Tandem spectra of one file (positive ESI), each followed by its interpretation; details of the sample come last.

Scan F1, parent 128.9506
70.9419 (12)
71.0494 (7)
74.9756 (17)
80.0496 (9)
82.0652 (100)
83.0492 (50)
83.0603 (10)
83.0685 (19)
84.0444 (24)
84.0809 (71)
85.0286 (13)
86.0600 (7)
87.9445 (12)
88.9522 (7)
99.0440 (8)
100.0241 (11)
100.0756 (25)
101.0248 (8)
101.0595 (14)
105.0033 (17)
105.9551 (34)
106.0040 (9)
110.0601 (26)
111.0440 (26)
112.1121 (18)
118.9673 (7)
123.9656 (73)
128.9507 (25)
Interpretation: No formula scored well. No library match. RT 2.7 min.

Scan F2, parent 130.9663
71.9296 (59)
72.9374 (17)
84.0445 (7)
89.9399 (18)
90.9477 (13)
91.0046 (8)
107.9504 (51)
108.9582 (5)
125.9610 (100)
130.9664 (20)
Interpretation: Likely inorganic or metal-containing ion. Confidence 0.80. RT 2.7 min.

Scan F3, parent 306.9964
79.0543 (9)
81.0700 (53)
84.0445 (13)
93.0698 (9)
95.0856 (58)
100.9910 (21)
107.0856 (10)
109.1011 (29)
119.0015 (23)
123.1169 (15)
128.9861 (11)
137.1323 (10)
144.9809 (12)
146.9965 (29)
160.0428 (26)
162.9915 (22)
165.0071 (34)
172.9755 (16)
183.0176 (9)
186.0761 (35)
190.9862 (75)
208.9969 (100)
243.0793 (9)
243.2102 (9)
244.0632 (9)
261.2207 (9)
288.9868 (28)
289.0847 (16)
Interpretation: Likely metal adduct ion. Confidence 0.55. RT 2.7 min.

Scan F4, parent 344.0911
112.0215 (1) = C5H6NS+
137.0710 (2) = C7H9N2O+
153.0659 (7) = C7H9N2O2+
165.0658 (4) = C8H9N2O2+
197.0378 (16) = C8H9N2O2S+
215.0483 (1) = C8H11N2O3S+
225.0693 (12) = C10H13N2O2S+
241.0636 (7) = C10H13N2O3S+
269.0587 (17) = C11H13N2O4S+
280.0742 (10) = C12H14N3O3S+
298.0836 (3)
326.0802 (29) = C13H16N3O5S+
344.0912 (100) = precursor
Interpretation: C13H18N3O6S+; most likely C13H17N3O6S as [M+H]+. No structure assigned. Confidence 0.72. RT 2.8 min.

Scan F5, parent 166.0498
80.0497 (1) = C5H6N+
95.0491 (8) = C6H7O+
107.0366 (2)
107.0492 (1) = C7H7O+
108.0442 (7) = C6H6NO+
110.0600 (12) = C6H8NO+
120.0808 (18)
121.0649 (2)
122.0599 (5) = C7H8NO+
123.0438 (5) = C7H7O2+
128.0454 (1)
138.0547 (6) = C7H8NO2+
138.0925 (1)
142.9670 (4)
148.0394 (2) = C8H6NO2+
148.0757 (2)
149.0458 (2)
151.0263 (5) = C7H5NO3+•
153.0408 (1)
166.0500 (100) = precursor
Interpretation: C8H8NO3+; most likely C8H7NO3 as [M+H]+. No structure assigned. Confidence 0.87. RT 2.8 min.
Candidates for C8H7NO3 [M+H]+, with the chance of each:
Coixol, COc1ccc2nc(O)oc2c1 0.45
5-methoxy-3H-1,3-benzoxazol-2-one, COc1ccc2oc(=O)[nH]c2c1 0.11
other 0.44

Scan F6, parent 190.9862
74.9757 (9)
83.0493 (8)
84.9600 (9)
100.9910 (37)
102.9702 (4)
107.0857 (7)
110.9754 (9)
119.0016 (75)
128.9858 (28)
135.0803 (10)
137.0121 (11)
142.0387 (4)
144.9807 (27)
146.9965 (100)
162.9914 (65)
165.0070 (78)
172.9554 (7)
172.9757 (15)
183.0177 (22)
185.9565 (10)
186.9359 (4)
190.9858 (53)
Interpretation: Probably not a sample metabolite as such: calcium adduct ion, CaC4H7O6+. Confidence 0.96. RT 2.8 min.

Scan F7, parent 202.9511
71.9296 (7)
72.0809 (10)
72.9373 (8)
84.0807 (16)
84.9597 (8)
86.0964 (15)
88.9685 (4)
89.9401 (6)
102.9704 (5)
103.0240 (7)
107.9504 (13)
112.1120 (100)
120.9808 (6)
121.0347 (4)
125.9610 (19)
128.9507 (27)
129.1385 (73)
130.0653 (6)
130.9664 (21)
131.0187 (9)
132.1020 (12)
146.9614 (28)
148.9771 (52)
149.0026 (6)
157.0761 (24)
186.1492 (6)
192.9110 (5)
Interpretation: Probably not a sample metabolite as such: iron adduct ion, FeC4H5NO5+. A better scan would help confirm this. Confidence 0.91. RT 2.8 min.

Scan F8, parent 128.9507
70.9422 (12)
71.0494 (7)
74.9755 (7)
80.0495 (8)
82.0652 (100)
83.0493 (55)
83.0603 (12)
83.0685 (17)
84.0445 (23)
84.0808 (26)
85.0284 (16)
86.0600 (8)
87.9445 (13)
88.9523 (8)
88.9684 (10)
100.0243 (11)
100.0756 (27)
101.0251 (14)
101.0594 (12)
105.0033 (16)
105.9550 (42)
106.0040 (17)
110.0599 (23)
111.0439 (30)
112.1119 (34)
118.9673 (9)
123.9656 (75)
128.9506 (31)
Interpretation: No formula scored well. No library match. RT 2.9 min.

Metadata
Organism or sample type: Solanum lycopersicum
Acquired on: Q Exactive
Study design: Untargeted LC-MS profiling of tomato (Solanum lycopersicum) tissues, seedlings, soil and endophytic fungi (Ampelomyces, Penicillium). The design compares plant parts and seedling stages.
Extract: methanol-water (1:1)
Material: Seedling
Method: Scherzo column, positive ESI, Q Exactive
Time: 24h
Title: Tomato Endophyte Positive Mode
